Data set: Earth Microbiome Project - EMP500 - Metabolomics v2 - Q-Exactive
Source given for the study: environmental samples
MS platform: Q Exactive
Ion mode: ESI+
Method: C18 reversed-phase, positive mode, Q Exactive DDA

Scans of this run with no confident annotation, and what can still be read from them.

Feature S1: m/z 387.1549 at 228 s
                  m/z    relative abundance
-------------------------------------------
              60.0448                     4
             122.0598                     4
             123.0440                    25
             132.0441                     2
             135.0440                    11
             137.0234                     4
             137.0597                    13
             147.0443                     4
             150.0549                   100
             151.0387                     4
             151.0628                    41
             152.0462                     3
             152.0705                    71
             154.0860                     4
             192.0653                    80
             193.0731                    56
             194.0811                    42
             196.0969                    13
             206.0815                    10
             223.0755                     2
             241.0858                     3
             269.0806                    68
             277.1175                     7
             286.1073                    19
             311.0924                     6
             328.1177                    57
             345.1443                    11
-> [M+H]+ of C20H22N2O6; a weak lead is N-Acetyldopamine dimer-3, CC(=O)NCCc1ccc2c(c1)OC(NC(C)=O)C(c1ccc(O)c(O)c1)O2 or something close to it. Class: Benzodioxanes.
Candidates for C20H22N2O6 [M+H]+, with the chance of each: N-Acetyldopamine dimer-3, CC(=O)NCCc1ccc2c(c1)OC(NC(C)=O)C(c1ccc(O)c(O)c1)O2 0.21 | N-Acetyldopamine dimer-1, CC(=O)NCCc1ccc2c(c1)OC(c1ccc(O)c(O)c1)C(NC(C)=O)O2 0.21 | none of these 0.58
Assigned peaks: 345.1443 C18H21N2O5+ (C2H2O lost) | 328.1177 C18H18NO5+ (C2H5NO lost) | 311.0924 C18H15O5+ (C2H8N2O lost) | 286.1073 C16H16NO4+ | 277.1175 C14H17N2O4+ | 269.0806 C16H13O4+ | 206.0815 C11H12NO3+ | 196.0969 C10H14NO3+ | 194.0811 C10H12NO3+ | 193.0731 C10H11NO3+• | 192.0653 C10H10NO3+ | 154.0860 C8H12NO2+ | 152.0705 C8H10NO2+ | 151.0628 C8H9NO2+• | 150.0549 C8H8NO2+ | 137.0597 C8H9O2+ | 135.0440 C8H7O2+ | 123.0440 C7H7O2+ | 122.0598 C7H8NO+

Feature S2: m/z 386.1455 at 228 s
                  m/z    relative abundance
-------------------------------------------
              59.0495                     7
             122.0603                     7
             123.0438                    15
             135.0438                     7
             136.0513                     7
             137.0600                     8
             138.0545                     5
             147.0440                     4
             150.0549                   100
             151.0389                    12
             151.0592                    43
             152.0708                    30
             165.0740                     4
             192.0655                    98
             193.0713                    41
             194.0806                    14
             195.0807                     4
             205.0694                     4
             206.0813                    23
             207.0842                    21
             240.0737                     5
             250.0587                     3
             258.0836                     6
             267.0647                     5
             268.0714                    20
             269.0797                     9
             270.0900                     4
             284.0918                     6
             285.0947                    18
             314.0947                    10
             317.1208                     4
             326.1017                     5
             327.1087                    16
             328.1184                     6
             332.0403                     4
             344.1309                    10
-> Neutral losses: C6H12O6 to 206.0813. Small ions: 152.0708 C8H10NO2+, 138.0545 C7H8NO2+, 137.0600 C8H9O2+, 123.0438 C7H7O2+, 122.0603 C7H8NO+, 59.0495 C3H7O+. Formula: undetermined. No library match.

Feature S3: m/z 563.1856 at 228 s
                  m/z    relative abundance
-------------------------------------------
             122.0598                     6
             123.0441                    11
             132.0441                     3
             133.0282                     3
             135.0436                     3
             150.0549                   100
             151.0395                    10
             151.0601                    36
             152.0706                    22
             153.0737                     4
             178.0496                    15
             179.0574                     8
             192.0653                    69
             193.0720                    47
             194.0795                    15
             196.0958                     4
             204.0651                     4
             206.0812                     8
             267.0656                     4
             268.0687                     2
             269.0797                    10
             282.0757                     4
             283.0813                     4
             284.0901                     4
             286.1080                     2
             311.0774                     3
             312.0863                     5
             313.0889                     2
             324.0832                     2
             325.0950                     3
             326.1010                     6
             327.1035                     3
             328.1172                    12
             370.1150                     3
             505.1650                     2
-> Small ions: 152.0706 C8H10NO2+, 123.0441 C7H7O2+, 122.0598 C7H8NO+. Formula: undetermined. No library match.

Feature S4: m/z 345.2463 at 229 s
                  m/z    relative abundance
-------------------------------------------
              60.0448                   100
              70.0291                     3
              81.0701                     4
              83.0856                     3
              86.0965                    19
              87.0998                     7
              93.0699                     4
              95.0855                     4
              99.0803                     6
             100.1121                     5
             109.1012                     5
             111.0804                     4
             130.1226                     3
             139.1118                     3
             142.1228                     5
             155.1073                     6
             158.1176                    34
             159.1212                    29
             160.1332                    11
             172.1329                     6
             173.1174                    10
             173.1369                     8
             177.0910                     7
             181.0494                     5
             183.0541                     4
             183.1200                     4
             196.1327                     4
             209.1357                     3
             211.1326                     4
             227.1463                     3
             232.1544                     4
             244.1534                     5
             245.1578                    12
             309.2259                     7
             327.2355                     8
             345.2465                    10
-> Small ions: 173.1174 C9H17O3+, 160.1332 C8H18NO2+, 99.0803 C6H11O+, 86.0965 C5H12N+, 60.0448 C2H6NO+. Often a marker: 86.0965 (leucine or isoleucine immonium); isomers are possible. Formula: undetermined. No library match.

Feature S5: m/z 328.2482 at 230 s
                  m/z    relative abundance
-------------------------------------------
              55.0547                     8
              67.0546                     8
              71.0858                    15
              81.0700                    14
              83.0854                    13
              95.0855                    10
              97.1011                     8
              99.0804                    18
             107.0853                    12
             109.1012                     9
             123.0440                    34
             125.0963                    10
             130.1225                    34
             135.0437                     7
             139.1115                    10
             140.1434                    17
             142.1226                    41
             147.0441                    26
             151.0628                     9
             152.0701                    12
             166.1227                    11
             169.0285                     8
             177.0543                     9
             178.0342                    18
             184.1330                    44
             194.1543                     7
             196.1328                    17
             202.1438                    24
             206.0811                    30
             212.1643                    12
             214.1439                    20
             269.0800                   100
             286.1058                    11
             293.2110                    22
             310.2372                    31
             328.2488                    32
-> Best ion formula, uncertain: C18H34NO4+.
Candidates for C18H33NO4 [M+H]+, with the chance of each: 9-nitrooctadecenoic acid, CCCCCCCCC=C(CCCCCCCC(=O)O)[N+](=O)[O-] 0.10 | 10-nitrooleic acid, CCCCCCCCC(=CCCCCCCCC(=O)O)[N+](=O)[O-] 0.06 | none of these 0.84
Assigned peaks: 328.2488 C18H34NO4+ (precursor) | 310.2372 C18H32NO3+ (H2O lost) | 293.2110 C18H29O3+ (H2O + NH3 lost) | 214.1439 C11H20NO3+ | 212.1643 C12H22NO2+ | 202.1438 C10H20NO3+ | 196.1328 C11H18NO2+ | 194.1543 C12H20NO+ | 184.1330 C10H18NO2+ | 166.1227 C10H16NO+ | 152.0701 C8H10NO2+ | 147.0441 C9H7O2+ | 142.1226 C8H16NO+ | 140.1434 C9H18N+ | 139.1115 C9H15O+ | 135.0437 C8H7O2+ | 130.1225 C7H16NO+ | 125.0963 C8H13O+ | 123.0440 C7H7O2+ | 109.1012 C8H13+ | 107.0853 C8H11+ | 99.0804 C6H11O+ | 97.1011 C7H13+ | 95.0855 C7H11+ | 83.0854 C6H11+ | 81.0700 C6H9+ | 71.0858 C5H11+ | 67.0546 C5H7+ | 55.0547 C4H7+

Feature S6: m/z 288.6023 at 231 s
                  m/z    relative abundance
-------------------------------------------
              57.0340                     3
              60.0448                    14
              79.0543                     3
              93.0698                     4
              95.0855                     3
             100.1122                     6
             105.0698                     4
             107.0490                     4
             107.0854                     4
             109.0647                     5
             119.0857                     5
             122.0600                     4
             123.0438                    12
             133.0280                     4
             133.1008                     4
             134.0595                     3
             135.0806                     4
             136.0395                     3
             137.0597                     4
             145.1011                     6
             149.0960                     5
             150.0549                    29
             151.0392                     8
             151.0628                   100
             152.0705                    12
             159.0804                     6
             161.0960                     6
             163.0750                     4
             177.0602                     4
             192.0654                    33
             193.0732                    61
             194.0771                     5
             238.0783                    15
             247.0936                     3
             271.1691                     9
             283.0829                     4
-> Small ions: 60.0448 C2H6NO+. Formula: undetermined. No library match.

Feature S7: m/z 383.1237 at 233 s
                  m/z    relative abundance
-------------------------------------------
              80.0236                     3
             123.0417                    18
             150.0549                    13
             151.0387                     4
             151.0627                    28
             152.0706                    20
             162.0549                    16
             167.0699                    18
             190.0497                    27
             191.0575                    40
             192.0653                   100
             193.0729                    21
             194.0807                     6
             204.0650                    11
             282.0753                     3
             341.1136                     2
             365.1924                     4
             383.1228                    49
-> The ion at 192.0653 would be the monomer if this is a proton-bound dimer. Formula candidates: C20H19N2O6+ 0.83. Top candidate: [M+H]+ of C20H18N2O6. Assuming C20H19N2O6+: fragments: 204.0650 C11H10NO3+, 194.0807 C10H12NO3+, 192.0653 C10H10NO3+, 190.0497 C10H8NO3+, 167.0699 C9H11O3+, 162.0549 C9H8NO2+, 152.0706 C8H10NO2+, 151.0387 C8H7O3+, 150.0549 C8H8NO2+. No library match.

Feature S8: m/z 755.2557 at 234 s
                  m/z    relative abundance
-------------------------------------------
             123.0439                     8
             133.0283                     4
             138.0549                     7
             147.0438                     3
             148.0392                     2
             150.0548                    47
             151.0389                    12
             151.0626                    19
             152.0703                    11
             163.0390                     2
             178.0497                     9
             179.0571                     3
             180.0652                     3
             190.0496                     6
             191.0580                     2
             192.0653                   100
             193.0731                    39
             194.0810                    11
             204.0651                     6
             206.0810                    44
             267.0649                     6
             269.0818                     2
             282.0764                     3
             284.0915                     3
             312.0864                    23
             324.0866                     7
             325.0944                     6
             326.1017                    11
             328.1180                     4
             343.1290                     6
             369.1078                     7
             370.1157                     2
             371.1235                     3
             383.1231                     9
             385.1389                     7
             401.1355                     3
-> Small ions: 152.0703 C8H10NO2+, 138.0549 C7H8NO2+, 123.0439 C7H7O2+. Formula: undetermined. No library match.

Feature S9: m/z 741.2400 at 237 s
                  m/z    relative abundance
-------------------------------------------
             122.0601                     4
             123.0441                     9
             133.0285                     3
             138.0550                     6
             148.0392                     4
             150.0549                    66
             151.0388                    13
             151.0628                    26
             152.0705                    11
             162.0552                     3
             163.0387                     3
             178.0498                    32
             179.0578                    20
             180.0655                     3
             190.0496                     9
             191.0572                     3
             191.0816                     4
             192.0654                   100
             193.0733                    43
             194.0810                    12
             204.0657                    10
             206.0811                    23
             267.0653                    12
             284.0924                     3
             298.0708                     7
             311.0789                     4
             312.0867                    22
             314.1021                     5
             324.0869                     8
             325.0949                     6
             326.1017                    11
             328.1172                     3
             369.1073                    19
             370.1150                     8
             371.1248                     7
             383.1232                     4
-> Small ions: 152.0705 C8H10NO2+, 138.0550 C7H8NO2+, 123.0441 C7H7O2+. Formula: undetermined. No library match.

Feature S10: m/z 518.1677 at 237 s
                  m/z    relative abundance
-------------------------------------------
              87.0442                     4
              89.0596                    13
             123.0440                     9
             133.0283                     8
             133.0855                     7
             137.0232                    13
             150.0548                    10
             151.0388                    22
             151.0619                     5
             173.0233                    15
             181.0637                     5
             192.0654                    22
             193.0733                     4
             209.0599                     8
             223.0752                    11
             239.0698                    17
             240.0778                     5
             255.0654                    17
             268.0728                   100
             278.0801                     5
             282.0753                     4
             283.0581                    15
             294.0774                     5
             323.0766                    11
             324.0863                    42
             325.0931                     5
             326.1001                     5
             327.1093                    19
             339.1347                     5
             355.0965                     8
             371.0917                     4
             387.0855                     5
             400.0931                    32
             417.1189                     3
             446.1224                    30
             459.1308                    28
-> Small ions: 133.0855 C6H13O3+, 123.0440 C7H7O2+, 89.0596 C4H9O2+. Formula: undetermined. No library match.

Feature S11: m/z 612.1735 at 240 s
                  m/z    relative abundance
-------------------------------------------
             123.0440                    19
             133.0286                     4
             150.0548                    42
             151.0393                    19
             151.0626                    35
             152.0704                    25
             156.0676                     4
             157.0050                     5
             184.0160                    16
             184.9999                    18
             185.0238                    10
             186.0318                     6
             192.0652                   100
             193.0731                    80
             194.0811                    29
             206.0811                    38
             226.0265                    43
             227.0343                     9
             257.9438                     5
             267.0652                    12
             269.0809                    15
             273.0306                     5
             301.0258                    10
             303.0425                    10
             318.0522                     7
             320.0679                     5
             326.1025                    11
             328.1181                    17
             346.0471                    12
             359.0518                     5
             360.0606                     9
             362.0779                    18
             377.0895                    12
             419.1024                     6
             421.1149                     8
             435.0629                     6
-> Small ions: 152.0704 C8H10NO2+, 123.0440 C7H7O2+. Formula candidates: C34H27N3NaO7+ 0.10. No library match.

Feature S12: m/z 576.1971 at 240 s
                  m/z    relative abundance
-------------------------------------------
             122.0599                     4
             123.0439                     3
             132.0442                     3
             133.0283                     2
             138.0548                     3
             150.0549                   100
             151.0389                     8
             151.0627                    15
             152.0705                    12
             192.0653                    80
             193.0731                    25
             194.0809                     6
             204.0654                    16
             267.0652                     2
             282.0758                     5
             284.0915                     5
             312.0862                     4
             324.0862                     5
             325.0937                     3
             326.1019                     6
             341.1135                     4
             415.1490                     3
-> [M+H]+ of C30H29N3O9; a weak lead is CC(=O)NC=Cc1ccc2c(c1)OC(c1ccc3c(c1)OC(c1ccc(O)c(O)c1)C(NC(C)=O)O3)C(NC(C)=O)O2 or something close to it. Class: Benzodioxanes.
Candidates for C30H29N3O9 [M+H]+, with the chance of each: CC(=O)NC=Cc1ccc2c(c1)OC(c1ccc3c(c1)OC(c1ccc(O)c(O)c1)C(NC(C)=O)O3)C(NC(C)=O)O2 0.37 | CC(=O)NC=Cc1ccc2c(c1)OC(NC(C)=O)C(c1ccc3c(c1)OC(NC(C)=O)C(c1ccc(O)c(O)c1)O3)O2 (in silico) 0.03 | none of these 0.60
Assigned peaks: 326.1019 C18H16NO5+ | 324.0862 C18H14NO5+ | 284.0915 C16H14NO4+ | 282.0758 C16H12NO4+ | 204.0654 C11H10NO3+ | 194.0809 C10H12NO3+ | 193.0731 C10H11NO3+• | 192.0653 C10H10NO3+ | 152.0705 C8H10NO2+ | 151.0627 C8H9NO2+• | 151.0389 C8H7O3+ | 150.0549 C8H8NO2+

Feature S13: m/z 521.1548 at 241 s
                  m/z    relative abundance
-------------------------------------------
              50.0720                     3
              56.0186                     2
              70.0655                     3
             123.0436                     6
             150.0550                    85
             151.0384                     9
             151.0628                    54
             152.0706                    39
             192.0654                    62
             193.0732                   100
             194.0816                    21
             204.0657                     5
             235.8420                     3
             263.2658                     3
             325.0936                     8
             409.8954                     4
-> Small ions: 152.0706 C8H10NO2+, 123.0436 C7H7O2+. Formula candidates: C27H25N2O9+ 0.28. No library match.

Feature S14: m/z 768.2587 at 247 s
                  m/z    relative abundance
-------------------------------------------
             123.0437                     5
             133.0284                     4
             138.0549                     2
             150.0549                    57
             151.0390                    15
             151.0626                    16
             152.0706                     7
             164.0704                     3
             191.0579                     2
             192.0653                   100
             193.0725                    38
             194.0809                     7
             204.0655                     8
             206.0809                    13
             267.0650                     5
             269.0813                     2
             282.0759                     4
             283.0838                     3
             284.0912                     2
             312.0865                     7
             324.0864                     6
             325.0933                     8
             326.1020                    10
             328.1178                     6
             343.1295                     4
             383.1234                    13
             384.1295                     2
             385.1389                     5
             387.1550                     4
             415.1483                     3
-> Small ions: 152.0706 C8H10NO2+, 123.0437 C7H7O2+. Formula: undetermined. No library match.

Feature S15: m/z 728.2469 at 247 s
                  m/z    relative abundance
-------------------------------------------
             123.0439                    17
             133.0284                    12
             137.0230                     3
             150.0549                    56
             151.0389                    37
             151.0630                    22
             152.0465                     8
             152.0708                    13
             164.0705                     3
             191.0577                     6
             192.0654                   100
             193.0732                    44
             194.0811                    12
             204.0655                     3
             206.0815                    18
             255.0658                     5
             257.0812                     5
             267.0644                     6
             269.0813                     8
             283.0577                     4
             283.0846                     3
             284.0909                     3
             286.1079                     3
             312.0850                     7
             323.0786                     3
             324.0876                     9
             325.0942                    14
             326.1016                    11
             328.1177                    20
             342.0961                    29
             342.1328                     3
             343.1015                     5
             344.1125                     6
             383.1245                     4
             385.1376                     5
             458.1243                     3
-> Small ions: 152.0708 C8H10NO2+, 123.0439 C7H7O2+. Formula: undetermined. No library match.

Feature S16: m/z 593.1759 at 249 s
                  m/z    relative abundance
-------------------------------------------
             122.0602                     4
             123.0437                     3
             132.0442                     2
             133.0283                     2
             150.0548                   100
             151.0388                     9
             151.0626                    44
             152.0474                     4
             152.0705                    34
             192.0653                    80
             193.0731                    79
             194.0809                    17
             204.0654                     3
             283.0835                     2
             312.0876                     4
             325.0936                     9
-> Small ions: 152.0705 C8H10NO2+. Formula candidates: C30H29N2O11+ 0.25. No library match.
